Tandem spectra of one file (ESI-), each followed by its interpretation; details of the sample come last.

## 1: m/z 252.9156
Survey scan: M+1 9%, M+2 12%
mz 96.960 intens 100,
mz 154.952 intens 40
Likely inorganic or metal-containing ion. This scan alone may not settle the call. RT = 414 s Collision energy 30.

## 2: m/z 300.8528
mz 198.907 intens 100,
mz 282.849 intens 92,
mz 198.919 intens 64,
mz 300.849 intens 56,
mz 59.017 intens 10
Likely inorganic or metal-containing ion. RT = 415 s Collision energy 30.

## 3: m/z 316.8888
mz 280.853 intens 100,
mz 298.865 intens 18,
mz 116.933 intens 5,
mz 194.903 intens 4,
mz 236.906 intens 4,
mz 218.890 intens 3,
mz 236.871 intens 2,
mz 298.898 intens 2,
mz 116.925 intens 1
Likely inorganic or metal-containing ion. The spectrum may be mixed. RT = 415 s Collision energy 30.

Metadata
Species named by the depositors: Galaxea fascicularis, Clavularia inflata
Mass spectrometer: ABI Sciex 6600 TripleTOF
Run details: treatment: control (27 °C); method: HILIC, negative mode; material: whole coral holobiont; time: 72 h; chromatography: HILIC; ACQUITY UPLC BEH Amide (100 x 2.1mm,1.7um)
Title: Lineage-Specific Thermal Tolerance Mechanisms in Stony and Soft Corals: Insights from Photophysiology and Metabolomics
